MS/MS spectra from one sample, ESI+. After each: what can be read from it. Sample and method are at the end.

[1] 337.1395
337.139 [1.00][C16H21N2O6+ (precursor)]  319.129 [0.43][C16H19N2O5+ (H2O lost)]  291.132 [0.15]  273.117 [0.11]  277.118 [0.08][C14H17N2O4+ (C2H4O2 lost)]  301.115 [0.08]
319.090 [0.07]  320.111 [0.07]  274.108 [0.06][C15H16NO4+ (CH5NO2 lost)]  275.138 [0.06]  231.100 [0.06]  157.101 [0.06][C12H13+]
319.164 [0.05]  305.114 [0.05][C15H17N2O5+ (CH4O lost)]  227.106 [0.05]  173.097 [0.05][C12H13O+]  159.081 [0.05][C11H11O+]  185.096 [0.05][C13H13O+]
293.150 [0.05][C15H21N2O4+ (CO2 lost)]  159.117 [0.05][C12H15+]  217.084 [0.05]  203.106 [0.05]  291.093 [0.04]  143.086 [0.04][C11H11+]
278.101 [0.04]  201.090 [0.04][C13H13O2+]  302.103 [0.04][C16H16NO5+ (H2O + NH3 lost)]  245.119 [0.04]
Call: Ion formula probably C16H21N2O6+. (p = 0.90). It comes off at 177 s.

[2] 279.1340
279.135 [1.00][C14H19N2O4+ (precursor)]  261.124 [0.30][C14H17N2O3+ (H2O lost)]  219.057 [0.26]  233.131 [0.08]  190.123 [0.06][C12H16NO+ (C2H3NO3 lost)]  149.024 [0.06][C8H5O3+]
261.087 [0.05]  262.108 [0.04][C14H16NO4+ (NH3 lost)]  235.145 [0.04][C13H19N2O2+ (CO2 lost)]  243.116 [0.04]  173.097 [0.04][C12H13O+]  137.096 [0.04][C9H13O+]
145.101 [0.03][C11H13+]  217.136 [0.03]  247.108 [0.03][C13H15N2O3+ (CH4O lost)]  95.049 [0.03][C6H7O+]  159.081 [0.03][C11H11O+]  234.113 [0.03][C13H16NO3+ (CH3NO lost)]
261.160 [0.03]  147.081 [0.02][C10H11O+]  216.102 [0.02][C13H14NO2+ (CH5NO2 lost)]  124.076 [0.02][C7H10NO+]  105.070 [0.02][C8H9+]  162.092 [0.02][C10H12NO+]
233.092 [0.02][C12H13N2O3+ (C2H6O lost)]  187.076 [0.02][C12H11O2+ (C2H8N2O2 lost)]  215.119 [0.02]  161.096 [0.02][C11H13O+]
Call: Ion formula probably C14H19N2O4+. This scan alone may not settle the call. (p = 0.89). It comes off at 179 s.

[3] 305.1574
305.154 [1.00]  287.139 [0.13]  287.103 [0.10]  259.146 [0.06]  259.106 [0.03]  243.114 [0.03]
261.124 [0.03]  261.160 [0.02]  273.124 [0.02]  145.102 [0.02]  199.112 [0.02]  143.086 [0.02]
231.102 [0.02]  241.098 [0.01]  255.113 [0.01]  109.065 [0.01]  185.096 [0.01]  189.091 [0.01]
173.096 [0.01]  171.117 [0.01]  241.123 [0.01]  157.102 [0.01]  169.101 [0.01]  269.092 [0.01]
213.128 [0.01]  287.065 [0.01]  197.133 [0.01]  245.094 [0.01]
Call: Fragments with one fitting formula: 171.117 C13H15+, 169.101 C13H13+, 157.102 C12H13+, 145.102 C11H13+, 143.086 C11H11+, 109.065 C7H9O+. Formula: undetermined. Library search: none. It comes off at 182 s.

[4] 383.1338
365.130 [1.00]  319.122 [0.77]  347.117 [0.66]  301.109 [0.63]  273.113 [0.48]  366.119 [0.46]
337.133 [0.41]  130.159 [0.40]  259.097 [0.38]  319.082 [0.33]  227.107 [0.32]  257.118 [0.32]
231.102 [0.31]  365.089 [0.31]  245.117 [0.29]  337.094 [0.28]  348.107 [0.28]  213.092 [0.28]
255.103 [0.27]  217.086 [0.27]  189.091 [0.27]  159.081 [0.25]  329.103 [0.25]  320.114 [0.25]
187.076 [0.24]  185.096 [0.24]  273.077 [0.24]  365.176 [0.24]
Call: Neutral losses: 3 H2O to 329.103. Fragments with one fitting formula: 130.159 C8H20N+. Formula: undetermined. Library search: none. It comes off at 182 s.

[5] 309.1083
291.097 [1.00][C14H15N2O5+ (H2O lost)]  291.134 [0.99]  309.106 [0.60][C14H17N2O6+ (precursor)]  292.082 [0.43][C14H14NO6+ (NH3 lost)]  263.139 [0.35]  113.035 [0.25][C4H5N2O2+]
246.077 [0.24][C13H12NO4+ (CH5NO2 lost)]  292.119 [0.23]  273.122 [0.22]  246.112 [0.20]  247.144 [0.20]  220.098 [0.20]
175.075 [0.18][C11H11O2+]  141.055 [0.18][C7H9O3+]  95.049 [0.17][C6H7O+]  263.097 [0.16]  273.086 [0.15][C14H13N2O4+ (2 H2O lost)]  264.088 [0.14]
218.082 [0.14][C12H12NO3+ (C2H5NO3 lost)]  264.122 [0.13]  245.127 [0.13]  161.096 [0.12][C11H13O+]  203.069 [0.12]  157.101 [0.12][C12H13+]
124.076 [0.11][C7H10NO+]  162.091 [0.11][C10H12NO+]  123.080 [0.11][C8H11O+]  159.080 [0.11][C11H11O+]
Call: Ion formula probably C14H17N2O6+. (p = 0.89). It comes off at 183 s.

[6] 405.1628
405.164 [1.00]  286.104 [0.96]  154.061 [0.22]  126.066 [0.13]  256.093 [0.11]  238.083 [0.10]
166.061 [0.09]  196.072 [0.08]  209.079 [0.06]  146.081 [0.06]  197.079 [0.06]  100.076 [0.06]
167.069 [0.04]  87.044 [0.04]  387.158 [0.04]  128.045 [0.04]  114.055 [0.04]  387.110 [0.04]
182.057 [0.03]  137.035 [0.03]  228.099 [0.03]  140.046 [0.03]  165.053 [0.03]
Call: Fragments with one fitting formula: 154.061 C6H8N3O2+, 146.081 C6H12NO3+, 126.066 C5H8N3O+, 100.076 C5H10NO+. Tentative formulas, best first: C15H25N4O9+ (93% of fragment height). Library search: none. It comes off at 184 s.

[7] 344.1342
309.097 [1.00][C15H17O7+ (H2O + NH3 lost)]  308.114 [0.85][C15H18NO6+ (2 H2O lost)]  327.107 [0.84]  263.092 [0.64][C14H15O5+ (CH7NO3 lost)]  326.122 [0.61]  210.149 [0.56][C12H20NO2+]
291.087 [0.52][C15H15O6+ (2 H2O + NH3 lost)]  281.103 [0.48][C14H17O6+ (CH5NO2 lost)]  309.133 [0.44]  245.081 [0.37][C14H13O4+ (CH9NO4 lost)]  291.123 [0.36]  264.123 [0.29][C14H18NO4+ (CH4O4 lost)]
88.039 [0.28][C3H6NO2+]  280.120 [0.27]  245.118 [0.26]  217.085 [0.25][C13H13O3+]  262.109 [0.24]  218.118 [0.23][C13H16NO2+]
191.094 [0.23][C11H13NO2+•]  326.089 [0.23]  201.091 [0.23][C13H13O2+]  235.096 [0.23][C13H15O4+]  228.159 [0.21][C12H22NO3+]  189.091 [0.21][C12H13O2+]
219.102 [0.21][C13H15O3+]  246.113 [0.20][C14H16NO3+ (CH6O5 lost)]  280.084 [0.20]  263.128 [0.19]
Call: Ion C15H22NO8+, likely [M+H]+ of C15H21NO8; structure open. (p = 0.83). It comes off at 184 s.

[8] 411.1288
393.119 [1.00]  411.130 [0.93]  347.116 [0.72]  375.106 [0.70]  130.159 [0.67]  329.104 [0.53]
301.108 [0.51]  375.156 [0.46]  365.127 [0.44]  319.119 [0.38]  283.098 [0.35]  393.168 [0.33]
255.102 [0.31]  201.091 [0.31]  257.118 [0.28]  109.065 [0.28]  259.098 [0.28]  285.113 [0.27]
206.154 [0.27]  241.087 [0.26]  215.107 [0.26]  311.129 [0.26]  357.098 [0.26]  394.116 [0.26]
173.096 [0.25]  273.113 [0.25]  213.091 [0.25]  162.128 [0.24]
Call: Ion C19H23O10+, likely [M+H]+ of C19H22O10; structure open. It comes off at 184 s.

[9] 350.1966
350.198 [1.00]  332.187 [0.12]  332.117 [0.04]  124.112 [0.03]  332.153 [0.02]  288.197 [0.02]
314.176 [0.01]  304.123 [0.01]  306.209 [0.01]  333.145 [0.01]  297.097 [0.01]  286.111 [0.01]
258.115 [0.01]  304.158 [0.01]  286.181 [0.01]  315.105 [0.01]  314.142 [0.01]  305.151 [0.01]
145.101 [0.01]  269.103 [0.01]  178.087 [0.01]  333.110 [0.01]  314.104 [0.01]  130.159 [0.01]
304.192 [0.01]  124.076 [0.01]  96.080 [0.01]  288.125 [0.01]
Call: Ion formula probably C19H28NO5+. This scan alone may not settle the call. It comes off at 186 s.

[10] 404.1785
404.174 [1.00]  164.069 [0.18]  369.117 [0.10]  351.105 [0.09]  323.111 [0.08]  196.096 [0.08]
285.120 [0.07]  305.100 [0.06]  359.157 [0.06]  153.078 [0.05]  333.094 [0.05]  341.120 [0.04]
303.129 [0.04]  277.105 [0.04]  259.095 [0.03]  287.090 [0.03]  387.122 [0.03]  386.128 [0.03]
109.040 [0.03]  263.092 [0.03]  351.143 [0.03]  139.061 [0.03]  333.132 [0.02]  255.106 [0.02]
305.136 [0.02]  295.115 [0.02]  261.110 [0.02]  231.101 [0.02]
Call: Likely metal adduct ion. (p = 0.65). It comes off at 187 s.

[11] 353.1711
353.172 [1.00][C17H25N2O6+ (precursor)]  219.114 [0.20][C12H15N2O2+]  335.121 [0.13]  289.110 [0.06]  335.160 [0.05][C17H23N2O5+ (H2O lost)]  317.108 [0.05]
307.123 [0.05]  243.102 [0.03][C15H15O3+]  271.096 [0.03][C16H15O4+ (CH10N2O2 lost)]  215.107 [0.03][C14H15O2+]  229.085 [0.03][C14H13O3+]  336.109 [0.03]
291.135 [0.03][C15H19N2O4+ (C2H6O2 lost)]  261.111 [0.03]  201.091 [0.02][C13H13O2+]  189.091 [0.02][C12H13O2+]  157.101 [0.02][C12H13+]  247.094 [0.02]
173.096 [0.02][C12H13O+]  159.081 [0.02][C11H11O+]  187.111 [0.02][C13H15O+]  290.103 [0.02][C15H16NO5+ (C2H9NO lost)]  227.107 [0.02][C15H15O2+]  131.085 [0.02][C10H11+]
299.093 [0.02]  199.112 [0.02][C14H15O+]  271.130 [0.02][C12H19N2O5+ (C5H6O lost)]  203.106 [0.02][C13H15O2+]
Call: Ion formula probably C17H25N2O6+. This scan alone may not settle the call. (p = 0.86). It comes off at 191 s.
Ranked candidates for C17H24N2O6 [M+H]+: CCn1c(=O)c(=O)n(CC(O)C(O)C(O)CO)c2cc(C)c(C)cc21 (0.16); COC(=O)CCN(CCOC(C)=O)c1cc(NC(C)=O)ccc1OC (0.05); none of these (0.79)

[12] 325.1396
325.139 [1.00][C15H21N2O6+ (precursor)]  307.128 [0.75]  262.108 [0.39][C14H16NO4+ (CH5NO2 lost)]  308.113 [0.29][C15H18NO6+ (NH3 lost)]  279.134 [0.27][C14H19N2O4+ (CH2O2 lost)]  261.115 [0.26]
289.115 [0.18]  191.107 [0.17][C12H15O2+]  261.075 [0.16][C14H13O5+ (CH8N2O lost)]  280.118 [0.16][C14H18NO5+ (CH3NO lost)]  234.112 [0.15][C13H16NO3+ (C2H5NO3 lost)]  173.096 [0.15][C12H13O+]
250.107 [0.15][C13H16NO4+ (C2H5NO2 lost)]  243.101 [0.15]  290.103 [0.15][C15H16NO5+ (H2O + NH3 lost)]  201.091 [0.15][C13H13O2+]  215.107 [0.14][C14H15O2+]  307.166 [0.12]
217.121 [0.12]  307.085 [0.12]  159.080 [0.12][C11H11O+]  219.099 [0.11]  189.090 [0.11][C12H13O2+]  161.096 [0.11][C11H13O+]
119.086 [0.11][C9H11+]  163.075 [0.11][C10H11O2+]  145.101 [0.11][C11H13+]  205.085 [0.11]
Call: The ion is C15H21N2O6+. (p = 1.00). It comes off at 192 s.

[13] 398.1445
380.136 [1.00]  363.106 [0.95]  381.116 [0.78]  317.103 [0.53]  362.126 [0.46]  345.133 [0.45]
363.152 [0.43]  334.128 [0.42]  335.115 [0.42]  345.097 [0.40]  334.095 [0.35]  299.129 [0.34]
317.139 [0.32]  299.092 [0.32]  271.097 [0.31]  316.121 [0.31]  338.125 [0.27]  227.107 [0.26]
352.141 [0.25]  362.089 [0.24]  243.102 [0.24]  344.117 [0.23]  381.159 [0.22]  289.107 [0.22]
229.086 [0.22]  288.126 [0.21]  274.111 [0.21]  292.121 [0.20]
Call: The ion is C18H24NO9+. It comes off at 193 s.

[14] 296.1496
296.151 [1.00][C15H22NO5+ (precursor)]  250.145 [0.26][C14H20NO3+ (CH2O2 lost)]  278.103 [0.21]  250.108 [0.18][C13H16NO4+ (C2H6O lost)]  165.091 [0.16][C10H13O2+]  149.096 [0.16][C10H13O+]
251.147 [0.13]  208.133 [0.12][C12H18NO2+ (C3H4O3 lost)]  192.102 [0.11][C11H14NO2+]  238.108 [0.11][C12H16NO4+ (C3H6O lost)]  191.107 [0.09][C12H15O2+]  278.140 [0.09][C15H20NO4+ (H2O lost)]
232.097 [0.08][C13H14NO3+ (C2H8O2 lost)]  105.070 [0.06][C8H9+]  204.101 [0.06][C12H14NO2+ (C3H8O3 lost)]  279.135 [0.06]  178.086 [0.06][C10H12NO2+]  260.093 [0.05]
232.133 [0.05][C14H18NO2+ (CH2O2 + H2O lost)]  206.117 [0.05][C12H16NO2+ (C3H6O3 lost)]  176.107 [0.04][C11H14NO+]  234.111 [0.04]  278.175 [0.04]  223.134 [0.04]
132.081 [0.04][C9H10N+]  160.076 [0.04][C10H10NO+]  222.113 [0.04][C12H16NO3+ (C3H6O2 lost)]  161.096 [0.04][C11H13O+]
Call: Ion C15H22NO5+, likely [M+H]+ of C15H21NO5; structure open. (p = 0.87). It comes off at 195 s.

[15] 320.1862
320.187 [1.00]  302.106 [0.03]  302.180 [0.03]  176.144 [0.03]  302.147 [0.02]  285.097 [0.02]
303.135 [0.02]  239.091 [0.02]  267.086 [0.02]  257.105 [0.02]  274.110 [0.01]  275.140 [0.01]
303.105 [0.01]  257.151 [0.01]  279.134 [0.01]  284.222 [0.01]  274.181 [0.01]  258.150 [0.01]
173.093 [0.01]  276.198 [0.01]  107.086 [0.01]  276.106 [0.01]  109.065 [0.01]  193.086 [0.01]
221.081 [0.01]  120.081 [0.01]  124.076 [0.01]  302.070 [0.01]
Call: Ion formula probably C18H26NO4+. This scan alone may not settle the call. It comes off at 197 s.

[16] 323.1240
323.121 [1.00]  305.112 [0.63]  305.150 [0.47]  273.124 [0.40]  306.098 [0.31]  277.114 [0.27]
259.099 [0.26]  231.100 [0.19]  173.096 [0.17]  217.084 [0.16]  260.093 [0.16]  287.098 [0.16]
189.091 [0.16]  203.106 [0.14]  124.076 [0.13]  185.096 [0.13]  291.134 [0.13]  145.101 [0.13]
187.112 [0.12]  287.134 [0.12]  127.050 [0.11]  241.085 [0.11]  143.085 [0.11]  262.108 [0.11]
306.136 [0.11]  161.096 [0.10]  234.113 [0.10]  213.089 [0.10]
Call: Ion formula probably C15H19N2O6+. It comes off at 199 s.

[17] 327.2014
89.060 [1.00][C4H9O2+]  133.086 [0.54][C6H13O3+]  327.202 [0.11][C14H31O8+ (precursor)]  177.112 [0.10][C8H17O4+]  107.070 [0.03]
Call: [M+H]+ of C14H30O8; a weak lead is heptaethylene glycol, OCCOCCOCCOCCOCCOCCOCCO or something close to it. (p = 0.70). It comes off at 199 s.
Ranked candidates for C14H30O8 [M+H]+: heptaethylene glycol, OCCOCCOCCOCCOCCOCCOCCO (0.14); none of these (0.86)

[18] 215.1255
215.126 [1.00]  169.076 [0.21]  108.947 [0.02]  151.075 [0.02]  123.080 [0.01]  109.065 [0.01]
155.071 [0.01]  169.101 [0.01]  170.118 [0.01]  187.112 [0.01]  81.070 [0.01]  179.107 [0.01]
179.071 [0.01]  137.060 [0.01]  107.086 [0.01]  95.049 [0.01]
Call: The ion is C9H20NaO4+. This ion alone may not settle the call. It comes off at 201 s.

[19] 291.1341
291.134 [1.00][C15H19N2O4+ (precursor)]  273.122 [0.16]  246.112 [0.14][C14H16NO3+ (CH3NO lost)]  274.108 [0.10][C15H16NO4+ (NH3 lost)]  245.127 [0.08]  273.086 [0.07]
247.088 [0.07]  273.159 [0.04]  157.101 [0.04][C12H13+]  121.065 [0.04][C8H9O+]  162.091 [0.04][C10H12NO+]  185.096 [0.04][C13H13O+]
259.108 [0.03][C14H15N2O3+ (CH4O lost)]  202.123 [0.03][C13H16NO+ (C2H3NO3 lost)]  161.096 [0.03][C11H13O+]  230.118 [0.03][C14H16NO2+ (CH3NO2 lost)]  255.111 [0.03]  124.076 [0.03][C7H10NO+]
159.080 [0.03][C11H11O+]  228.101 [0.03][C14H14NO2+ (CH5NO2 lost)]  159.117 [0.03][C12H15+]  201.091 [0.03][C13H13O2+ (C2H6N2O2 lost)]  145.102 [0.03][C11H13+]  143.086 [0.02][C11H11+]
247.109 [0.02]  187.112 [0.02][C13H15O+]  218.118 [0.02][C13H16NO2+ (C2H3NO2 lost)]  231.113 [0.02][C13H15N2O2+ (C2H4O2 lost)]
Call: The ion is C15H19N2O4+. (p = 0.98). It comes off at 202 s.

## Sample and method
Source given for the study: environmental samples
MS platform: Q Exactive
Preparation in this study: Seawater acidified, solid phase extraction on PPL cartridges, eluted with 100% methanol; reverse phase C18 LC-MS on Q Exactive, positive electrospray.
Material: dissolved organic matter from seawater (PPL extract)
Extract: solid phase extraction (PPL), methanol
Method: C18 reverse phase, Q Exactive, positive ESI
Title: Lab ETNP 2017 and 2018
